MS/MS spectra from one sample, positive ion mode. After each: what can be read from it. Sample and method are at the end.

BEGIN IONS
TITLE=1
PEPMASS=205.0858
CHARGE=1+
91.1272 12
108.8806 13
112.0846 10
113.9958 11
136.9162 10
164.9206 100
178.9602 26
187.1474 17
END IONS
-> Ion formula probably C12H13O3+. A better scan would help confirm this. RT 204 s.

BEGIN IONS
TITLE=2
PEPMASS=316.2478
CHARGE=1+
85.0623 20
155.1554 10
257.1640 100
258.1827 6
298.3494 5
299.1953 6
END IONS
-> Composition C17H34NO4+; not identified further. A better scan would help confirm this. RT 214 s.

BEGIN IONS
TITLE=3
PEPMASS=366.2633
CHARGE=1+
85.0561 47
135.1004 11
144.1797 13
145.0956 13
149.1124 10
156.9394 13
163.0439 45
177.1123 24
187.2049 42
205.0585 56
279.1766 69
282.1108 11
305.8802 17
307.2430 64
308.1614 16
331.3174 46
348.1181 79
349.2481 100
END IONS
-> Ion formula probably C21H36NO4+. Some main peaks are unassigned, so the spectrum may be mixed. RT 224 s.

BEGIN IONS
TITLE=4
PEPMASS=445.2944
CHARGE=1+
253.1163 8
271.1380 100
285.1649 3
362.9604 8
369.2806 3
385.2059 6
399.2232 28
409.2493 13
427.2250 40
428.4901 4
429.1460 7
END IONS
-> Composition C27H41O5+; not identified further. A better scan would help confirm this. Some main peaks are unassigned, so the spectrum may be mixed. RT 200 s.

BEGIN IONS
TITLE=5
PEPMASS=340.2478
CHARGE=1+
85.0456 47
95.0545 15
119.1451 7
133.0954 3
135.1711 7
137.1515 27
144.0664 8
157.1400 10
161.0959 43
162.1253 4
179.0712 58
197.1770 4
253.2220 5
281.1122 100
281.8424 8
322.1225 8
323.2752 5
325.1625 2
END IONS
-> Ion formula probably C19H34NO4+. A better scan would help confirm this. Some main peaks are unassigned, so the spectrum may be mixed. RT 211 s.

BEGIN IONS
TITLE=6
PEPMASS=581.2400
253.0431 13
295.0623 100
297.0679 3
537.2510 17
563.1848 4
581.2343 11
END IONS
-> Ion formula probably C33H33N4O6+. Class: Tetrapyrroles and derivatives. A better scan would help confirm this. RT 143 s.
Assigned peaks: 581.2343 precursor; 537.2510 C32H33N4O4+

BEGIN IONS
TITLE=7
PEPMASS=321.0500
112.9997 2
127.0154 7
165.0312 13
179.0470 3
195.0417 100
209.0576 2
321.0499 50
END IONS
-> Tentative formulas, best first: C8H19O9P2+, score 0.18. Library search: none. RT 146 s.

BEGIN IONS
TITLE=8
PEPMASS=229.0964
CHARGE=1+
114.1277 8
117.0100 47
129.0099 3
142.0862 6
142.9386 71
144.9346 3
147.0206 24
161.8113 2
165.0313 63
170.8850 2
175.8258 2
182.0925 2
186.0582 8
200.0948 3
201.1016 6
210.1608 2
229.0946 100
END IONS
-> No formula scored well. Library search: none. RT 138 s.

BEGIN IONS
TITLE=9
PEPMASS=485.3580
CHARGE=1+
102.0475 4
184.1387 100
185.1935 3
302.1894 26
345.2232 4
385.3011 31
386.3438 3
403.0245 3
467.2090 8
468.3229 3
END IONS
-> Composition C26H49N2O6+; not identified further. A better scan would help confirm this. Some main peaks are unassigned, so the spectrum may be mixed. RT 209 s.

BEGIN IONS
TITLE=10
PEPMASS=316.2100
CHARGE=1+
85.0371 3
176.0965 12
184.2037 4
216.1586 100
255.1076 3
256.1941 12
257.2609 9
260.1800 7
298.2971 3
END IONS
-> Ion formula probably C16H30NO5+. A better scan would help confirm this. RT 188 s.
Assigned peaks: 216.1586 C11H22NO3+

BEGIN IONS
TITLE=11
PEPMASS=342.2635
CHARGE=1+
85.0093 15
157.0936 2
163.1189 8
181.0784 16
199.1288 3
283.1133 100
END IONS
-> Ion formula probably C19H36NO4+. A better scan would help confirm this. Some main peaks are unassigned, so the spectrum may be mixed. RT 226 s.

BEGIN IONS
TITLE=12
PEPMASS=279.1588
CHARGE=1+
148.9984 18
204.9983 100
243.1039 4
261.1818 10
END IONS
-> Composition C16H23O4+; not identified further. A better scan would help confirm this. Some main peaks are unassigned, so the spectrum may be mixed. RT 198 s.

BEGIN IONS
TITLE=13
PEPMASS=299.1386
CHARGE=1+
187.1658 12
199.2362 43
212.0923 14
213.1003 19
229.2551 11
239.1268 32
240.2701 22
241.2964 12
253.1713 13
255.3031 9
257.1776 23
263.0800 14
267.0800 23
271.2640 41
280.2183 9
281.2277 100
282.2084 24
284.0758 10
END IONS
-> Ion formula probably C17H19N2O3+. A better scan would help confirm this. Some main peaks are unassigned, so the spectrum may be mixed. RT 146 s.

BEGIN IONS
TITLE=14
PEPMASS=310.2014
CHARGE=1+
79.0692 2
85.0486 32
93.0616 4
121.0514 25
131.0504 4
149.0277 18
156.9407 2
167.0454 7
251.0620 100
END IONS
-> Ion formula probably C17H28NO4+. A better scan would help confirm this. Some main peaks are unassigned, so the spectrum may be mixed. RT 168 s.

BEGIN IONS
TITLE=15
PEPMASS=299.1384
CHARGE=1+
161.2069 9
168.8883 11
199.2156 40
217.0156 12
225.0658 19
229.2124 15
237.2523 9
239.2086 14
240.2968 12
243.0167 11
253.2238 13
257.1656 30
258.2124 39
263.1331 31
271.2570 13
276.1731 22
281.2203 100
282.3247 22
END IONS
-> Ion formula probably C17H19N2O3+. A better scan would help confirm this. Some main peaks are unassigned, so the spectrum may be mixed. RT 185 s.

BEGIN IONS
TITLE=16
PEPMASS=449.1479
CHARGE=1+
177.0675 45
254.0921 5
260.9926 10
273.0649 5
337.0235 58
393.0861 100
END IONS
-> Precursor loses C4H8 to 393.0861. No formula scored well. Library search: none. RT 150 s.

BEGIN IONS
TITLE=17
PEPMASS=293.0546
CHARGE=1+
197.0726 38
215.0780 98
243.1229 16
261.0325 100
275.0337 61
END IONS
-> Reads as inorganic or metal-containing ion. A better scan would help confirm this. RT 150 s.

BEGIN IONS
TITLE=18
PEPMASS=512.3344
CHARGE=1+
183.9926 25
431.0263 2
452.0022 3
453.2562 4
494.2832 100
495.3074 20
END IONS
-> Composition C24H51NO8P+; not identified further. A better scan would help confirm this. Some main peaks are unassigned, so the spectrum may be mixed. RT 228 s.

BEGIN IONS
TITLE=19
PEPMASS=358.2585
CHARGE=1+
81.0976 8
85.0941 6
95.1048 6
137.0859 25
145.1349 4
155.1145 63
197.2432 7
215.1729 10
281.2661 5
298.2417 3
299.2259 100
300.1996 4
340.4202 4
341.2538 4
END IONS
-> Composition C19H36NO5+; not identified further. A better scan would help confirm this. Some main peaks are unassigned, so the spectrum may be mixed. RT 192 s.

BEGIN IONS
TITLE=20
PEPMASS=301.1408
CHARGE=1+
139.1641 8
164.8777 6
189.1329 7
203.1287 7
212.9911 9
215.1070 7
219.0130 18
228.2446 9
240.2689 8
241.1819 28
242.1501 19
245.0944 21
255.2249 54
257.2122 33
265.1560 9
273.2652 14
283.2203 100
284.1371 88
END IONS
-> Ion formula probably C16H22NaO4+. A better scan would help confirm this. Some main peaks are unassigned, so the spectrum may be mixed. RT 169 s.

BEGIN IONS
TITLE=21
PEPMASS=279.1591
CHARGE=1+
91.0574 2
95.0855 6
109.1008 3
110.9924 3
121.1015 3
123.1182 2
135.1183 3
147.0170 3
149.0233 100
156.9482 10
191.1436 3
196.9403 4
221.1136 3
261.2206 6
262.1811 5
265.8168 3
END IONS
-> C16H23O4+; most likely C16H22O4 as [M+H]+. No structure assigned. Class: Benzene and substituted derivatives. A better scan would help confirm this. RT 169 s.
Assigned peaks: 149.0233 C8H5O3+; 95.0855 C7H11+
Ranked candidates for C16H22O4 [M+H]+: Dibutyl phthalate, CCCCOC(=O)c1ccccc1C(=O)OCCCC, p=30%; Diisobutyl phthalate, CC(C)COC(=O)c1ccccc1C(=O)OCC(C)C, p=7%; MEHP, CCCCC(CC)COC(=O)c1ccccc1C(=O)O, p=4%; Octyl hydrogen phthalate, CCCCCCCCOC(=O)c1ccccc1C(=O)O, p=4%; other, p=55%

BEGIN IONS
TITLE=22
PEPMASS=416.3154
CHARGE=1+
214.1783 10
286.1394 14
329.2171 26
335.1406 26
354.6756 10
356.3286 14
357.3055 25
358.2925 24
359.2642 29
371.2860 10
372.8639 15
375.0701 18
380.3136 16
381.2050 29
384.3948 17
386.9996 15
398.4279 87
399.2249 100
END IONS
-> Ion formula probably C26H42NO3+. A better scan would help confirm this. Some main peaks are unassigned, so the spectrum may be mixed. RT 201 s.

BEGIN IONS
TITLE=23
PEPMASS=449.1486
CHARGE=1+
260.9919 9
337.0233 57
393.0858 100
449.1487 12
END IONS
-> Precursor loses C4H8 to 393.0858. Tentative formulas, best first: C19H31O8P2+, score 0.14. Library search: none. RT 188 s.

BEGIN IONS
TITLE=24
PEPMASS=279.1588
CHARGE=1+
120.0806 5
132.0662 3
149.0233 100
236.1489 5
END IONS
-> C16H23O4+; most likely C16H22O4 as [M+H]+. No structure assigned. Class: Benzene and substituted derivatives. A better scan would help confirm this. RT 144 s.
Assigned peaks: 149.0233 C8H5O3+
Ranked candidates for C16H22O4 [M+H]+: Dibutyl phthalate, CCCCOC(=O)c1ccccc1C(=O)OCCCC, p=25%; Diisobutyl phthalate, CC(C)COC(=O)c1ccccc1C(=O)OCC(C)C, p=7%; Octyl hydrogen phthalate, CCCCCCCCOC(=O)c1ccccc1C(=O)O, p=6%; other, p=62%

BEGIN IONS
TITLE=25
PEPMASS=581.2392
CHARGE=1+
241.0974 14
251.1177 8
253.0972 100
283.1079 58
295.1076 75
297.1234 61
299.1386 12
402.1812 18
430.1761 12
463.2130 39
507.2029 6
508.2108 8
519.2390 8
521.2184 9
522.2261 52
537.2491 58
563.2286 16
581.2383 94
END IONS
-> C33H33N4O6+; most likely C33H32N4O6 as [M+H]+. No structure assigned. Class: Tetrapyrroles and derivatives. RT 180 s.
Assigned peaks: 581.2383 precursor; 563.2286 C33H31N4O5+; 537.2491 C32H33N4O4+; 521.2184 C31H29N4O4+; 519.2390 C32H31N4O3+; 508.2108 C32H30NO5+; 507.2029 C30H27N4O4+; 463.2130 C29H27N4O2+; 430.1761 C25H24N3O4+; 402.1812 C24H24N3O3+; 299.1386 C17H19N2O3+; 297.1234 C17H17N2O3+; 295.1076 C17H15N2O3+; 283.1079 C16H15N2O3+; 253.0972 C15H13N2O2+; 251.1177 C16H15N2O+; 241.0974 C14H13N2O2+
Ranked candidates for C33H32N4O6 [M+H]+: C#CC1=C(C)C(=O)NC1=Cc1[nH]c(C=C2N=C(C=C3NC(=O)C(C=C)=C3C)C(C)=C2CCC(=O)O)c(CCC(=O)O)c1C (in silico), p=7%; C=CC1=C(C)C(=Cc2[nH]c(C=C3NC(=O)C(C=CC(=O)O)=C3C)c(C)c2C=C)N=C1C=C1NC(=O)C(CCC(=O)O)=C1C (in silico), p=3%; other, p=90%

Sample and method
Organism or sample type: Homo sapiens
Acquired on: LTQ Velos ETD
Method: LC-MS/MS lipidomics positive mode
Clinical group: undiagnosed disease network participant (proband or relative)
Material: blood plasma
Project: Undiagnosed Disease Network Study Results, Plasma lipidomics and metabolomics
